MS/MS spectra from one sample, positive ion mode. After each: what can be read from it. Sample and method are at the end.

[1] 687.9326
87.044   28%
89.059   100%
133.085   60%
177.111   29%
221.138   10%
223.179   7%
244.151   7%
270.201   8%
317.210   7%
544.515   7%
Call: No formula scored well. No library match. The spectrum may be mixed. tR 403 s. Energy setting: 35.

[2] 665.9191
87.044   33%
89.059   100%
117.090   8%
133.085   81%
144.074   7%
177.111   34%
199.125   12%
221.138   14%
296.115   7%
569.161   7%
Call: No formula scored well. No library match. The spectrum may be mixed. tR 406 s. Energy setting: 35.

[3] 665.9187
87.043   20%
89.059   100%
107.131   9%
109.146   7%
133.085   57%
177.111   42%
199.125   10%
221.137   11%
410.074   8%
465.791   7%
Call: No formula scored well. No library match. The spectrum may be mixed. tR 393 s. Energy setting: 35.

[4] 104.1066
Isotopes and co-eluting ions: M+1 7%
58.065   18% = C3H8N+ (loss of C2H6O)
59.073   3%
60.080   54% = C3H10N+ (loss of C2H4O)
86.066   2%
87.063   3%
97.863   2%
104.106   100% = precursor
Call: Tentatively Choline, C[N+](C)(C)CCO (C5H14NO, [M]+). tR 404 s. Energy setting: 35.
Candidates for C5H14NO [M]+, with the chance of each: Choline, C[N+](C)(C)CCO (0.58); not listed (0.42)

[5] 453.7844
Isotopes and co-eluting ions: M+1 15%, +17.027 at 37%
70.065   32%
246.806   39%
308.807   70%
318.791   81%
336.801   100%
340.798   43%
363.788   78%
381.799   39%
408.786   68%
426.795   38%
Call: Reads as inorganic or metal-containing ion. tR 392 s. Energy setting: 35.

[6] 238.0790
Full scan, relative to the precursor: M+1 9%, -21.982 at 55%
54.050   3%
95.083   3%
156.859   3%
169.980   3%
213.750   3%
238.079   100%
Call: Ion formula C8H13N3NaO4+; adduct and structure open. This ion alone may not settle the call. tR 396 s. Energy setting: 35.

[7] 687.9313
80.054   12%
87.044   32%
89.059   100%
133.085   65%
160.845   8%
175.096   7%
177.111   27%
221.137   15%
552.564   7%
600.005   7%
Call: No formula scored well. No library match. The spectrum may be mixed. tR 390 s. Energy setting: 35.

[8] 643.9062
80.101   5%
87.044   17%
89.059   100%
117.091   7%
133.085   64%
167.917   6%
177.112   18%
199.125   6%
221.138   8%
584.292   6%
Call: No formula scored well. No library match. The spectrum may be mixed. tR 391 s. Energy setting: 35.

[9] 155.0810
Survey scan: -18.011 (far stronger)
51.983   42%
55.016   45%
95.989   45%
109.075   83% = C6H9N2+ (loss of CH2O2)
137.070   100% = C7H9N2O+ (loss of H2O)
155.081   51% = precursor
Call: C7H11N2O2+; most likely C7H10N2O2 as [M+H]+. No structure assigned. tR 407 s. Energy setting: 35.
Candidates for C7H10N2O2 [M+H]+, with the chance of each: 3-(1H-imidazol-4-yl)-2-methylpropanoic acid, CC(Cc1c[nH]cn1)C(=O)O (0.30); 2-cyclopropyl-1,3-dihydropyrazole-5-carboxylic acid, O=C(O)C1=CCN(C2CC2)N1 (0.03); not listed (0.67)

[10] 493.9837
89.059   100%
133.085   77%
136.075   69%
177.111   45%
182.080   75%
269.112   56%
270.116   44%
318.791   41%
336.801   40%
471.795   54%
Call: No formula scored well. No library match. The spectrum may be mixed. tR 391 s. Energy setting: 35.

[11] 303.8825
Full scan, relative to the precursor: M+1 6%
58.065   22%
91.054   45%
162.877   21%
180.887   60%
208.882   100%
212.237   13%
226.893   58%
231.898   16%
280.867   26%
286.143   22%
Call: Reads as inorganic or metal-containing ion. tR 405 s. Energy setting: 35.

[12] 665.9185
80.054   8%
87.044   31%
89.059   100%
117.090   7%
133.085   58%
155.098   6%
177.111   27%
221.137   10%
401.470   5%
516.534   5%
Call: No formula scored well. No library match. The spectrum may be mixed. tR 390 s. Energy setting: 35.

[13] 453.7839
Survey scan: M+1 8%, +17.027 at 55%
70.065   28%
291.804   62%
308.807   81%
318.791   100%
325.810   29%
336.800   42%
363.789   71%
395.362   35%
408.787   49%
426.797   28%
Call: Reads as inorganic or metal-containing ion. tR 403 s. Energy setting: 35.

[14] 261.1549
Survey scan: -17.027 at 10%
68.049   10% = C4H6N+
86.060   15% = C4H8NO+
114.054   100% = C5H8NO2+
116.839   5%
142.049   67% = C6H8NO3+
171.076   33% = C7H11N2O3+ (loss of C3H10N2O)
198.086   6% = C8H12N3O3+ (loss of C2H9NO)
199.070   66%
216.097   16% = C8H14N3O4+ (loss of C2H7N)
Call: Best ion formula, uncertain: C10H21N4O4+. tR 398 s. Energy setting: 35.

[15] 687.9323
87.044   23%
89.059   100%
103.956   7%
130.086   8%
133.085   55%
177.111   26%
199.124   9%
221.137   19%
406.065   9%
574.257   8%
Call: No formula scored well. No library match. The spectrum may be mixed. tR 398 s. Energy setting: 35.

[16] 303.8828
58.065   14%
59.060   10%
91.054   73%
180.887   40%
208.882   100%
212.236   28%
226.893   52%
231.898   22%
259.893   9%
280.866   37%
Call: Reads as inorganic or metal-containing ion. A better scan would help confirm this. The spectrum may be mixed. tR 392 s. Energy setting: 35.

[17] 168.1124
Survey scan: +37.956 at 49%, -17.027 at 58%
70.065   34% = C4H8N+ (loss of C4H6N2O)
97.076   30% = C5H9N2+ (loss of C3H5NO)
109.075   54% = C6H9N2+ (loss of C2H5NO)
128.891   31%
135.991   31%
168.112   100% = precursor
Call: C8H14N3O+; most likely C8H13N3O as [M+H]+. No structure assigned. tR 393 s. Energy setting: 35.

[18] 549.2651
73.028   17% = C3H5O2+
87.044   17% = C4H7O2+
89.059   99% = C4H9O2+
133.085   70% = C6H13O3+
136.075   100% = C8H10NO+
177.112   29%
221.137   17% = C10H21O5+
223.107   27% = C11H15N2O3+
457.207   14%
532.240   13%
Call: C25H37N6O8+; most likely C25H33N5O8 as [M+NH4]+. No structure assigned. The spectrum may be mixed. tR 404 s. Energy setting: 35.

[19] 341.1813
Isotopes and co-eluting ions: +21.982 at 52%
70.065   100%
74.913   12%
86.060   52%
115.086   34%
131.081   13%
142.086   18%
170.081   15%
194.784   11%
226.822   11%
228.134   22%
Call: No formula scored well. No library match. tR 401 s. Energy setting: 35.

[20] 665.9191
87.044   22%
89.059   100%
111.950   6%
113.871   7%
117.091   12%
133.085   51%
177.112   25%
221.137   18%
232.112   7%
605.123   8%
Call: No formula scored well. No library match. The spectrum may be mixed. tR 398 s. Energy setting: 35.

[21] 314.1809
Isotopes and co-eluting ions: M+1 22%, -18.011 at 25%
70.065   49% = C4H8N+
98.059   73% = C5H8NO+
159.842   25%
271.148   26%
284.048   27%
314.182   100% = precursor
Call: C13H24N5O4+; most likely C13H23N5O4 as [M+H]+. No structure assigned. Likely class: Carboxylic acids and derivatives. A better scan would help confirm this. tR 406 s. Energy setting: 35.
Candidates for C13H23N5O4 [M+H]+, with the chance of each: COC(=O)C(CCCN=C(N)N)NC(=O)C1CCCN1C=O (in silico) (0.14); not listed (0.86)

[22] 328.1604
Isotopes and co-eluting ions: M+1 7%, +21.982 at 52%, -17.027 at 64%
70.065   100% = C4H8N+
89.059   4%
93.036   6%
98.984   3%
155.081   12% = C7H11N2O2+
183.076   57% = C8H11N2O3+
226.118   12% = C10H16N3O3+
254.113   23% = C11H16N3O4+ (loss of C2H6N2O)
277.227   3%
Call: C13H22N5O5+; most likely C13H21N5O5 as [M+H]+. No structure assigned. tR 391 s. Energy setting: 35.
Candidates for C13H21N5O5 [M+H]+, with the chance of each: CC(NC(=O)C1CCCN1C(=O)CNC=O)C(=O)NCC(N)=O (in silico) (0.19); not listed (0.81)

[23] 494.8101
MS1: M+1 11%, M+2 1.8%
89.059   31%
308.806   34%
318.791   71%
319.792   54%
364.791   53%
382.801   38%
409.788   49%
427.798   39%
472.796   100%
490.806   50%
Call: Reads as inorganic or metal-containing ion. tR 400 s. Energy setting: 35.

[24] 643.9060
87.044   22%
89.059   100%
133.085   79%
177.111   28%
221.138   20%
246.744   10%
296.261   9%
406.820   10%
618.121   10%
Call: No formula scored well. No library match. The spectrum may be mixed. tR 405 s. Energy setting: 35.

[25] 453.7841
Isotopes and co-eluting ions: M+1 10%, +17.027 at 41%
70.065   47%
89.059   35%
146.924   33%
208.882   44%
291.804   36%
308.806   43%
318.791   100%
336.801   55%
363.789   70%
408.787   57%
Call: Reads as inorganic or metal-containing ion. tR 396 s. Energy setting: 35.

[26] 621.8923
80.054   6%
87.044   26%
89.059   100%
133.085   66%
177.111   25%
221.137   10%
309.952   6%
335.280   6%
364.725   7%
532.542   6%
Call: No formula scored well. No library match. The spectrum may be mixed. tR 394 s. Energy setting: 35.

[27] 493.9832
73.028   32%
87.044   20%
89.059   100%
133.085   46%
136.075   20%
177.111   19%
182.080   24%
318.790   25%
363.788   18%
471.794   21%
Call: No formula scored well. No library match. The spectrum may be mixed. tR 395 s. Energy setting: 35.

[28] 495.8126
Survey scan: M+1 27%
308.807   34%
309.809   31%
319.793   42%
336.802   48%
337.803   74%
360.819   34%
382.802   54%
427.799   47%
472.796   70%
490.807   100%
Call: Reads as inorganic or metal-containing ion. tR 390 s. Energy setting: 35.

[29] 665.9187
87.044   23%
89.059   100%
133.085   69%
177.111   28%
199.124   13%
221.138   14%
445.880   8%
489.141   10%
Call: No formula scored well. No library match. The spectrum may be mixed. tR 402 s. Energy setting: 35.

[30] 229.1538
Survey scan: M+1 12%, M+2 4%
70.065   100% = C4H8N+
81.911   1%
82.946   1%
155.801   2%
155.896   2%
213.975   2%
229.154   9% = precursor
Call: Best ion formula, uncertain: C11H21N2O3+. tR 392 s. Energy setting: 35.
Candidates for C11H20N2O3 [M+H]+, with the chance of each: Pro-ile, CCC(C)C(NC(=O)C1CCCN1)C(=O)O (0.18); not listed (0.82)

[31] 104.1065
58.065   15% = C3H8N+ (loss of C2H6O)
59.073   4%
60.080   53% = C3H10N+ (loss of C2H4O)
87.063   2%
104.106   100% = precursor
Call: Tentatively Choline, C[N+](C)(C)CCO (C5H14NO, [M]+). tR 401 s. Energy setting: 35.
Candidates for C5H14NO [M]+, with the chance of each: Choline, C[N+](C)(C)CCO (0.58); not listed (0.42)

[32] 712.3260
87.044   24% = C4H7O2+
89.060   100%
91.870   15%
100.017   15%
133.086   66%
136.076   84%
177.112   24%
196.219   15%
429.214   19%
532.243   65% = C31H30N7O2+
Call: C34H46N7O10+; most likely C34H45N7O10 as [M+H]+. No structure assigned. A better scan would help confirm this. The spectrum may be mixed. tR 404 s. Energy setting: 35.

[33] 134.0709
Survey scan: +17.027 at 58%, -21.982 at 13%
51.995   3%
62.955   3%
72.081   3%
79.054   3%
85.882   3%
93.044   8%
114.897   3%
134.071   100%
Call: Best ion formula, uncertain: C7H8N3+. tR 394 s. Energy setting: 35.

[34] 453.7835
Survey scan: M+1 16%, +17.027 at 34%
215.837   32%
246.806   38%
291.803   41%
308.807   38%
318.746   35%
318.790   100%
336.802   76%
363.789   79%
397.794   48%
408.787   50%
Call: Reads as inorganic or metal-containing ion. tR 406 s. Energy setting: 35.

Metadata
Organism: Homo sapiens
Instrument: Obitrap ID-X Tribrid
Run details: material: tibial bone; clinical group: deceased body donor; time: 2-10 days (fresh, pre-placement); method: HILIC, positive ESI, metabolomics; decomposition stage: Fresh
Data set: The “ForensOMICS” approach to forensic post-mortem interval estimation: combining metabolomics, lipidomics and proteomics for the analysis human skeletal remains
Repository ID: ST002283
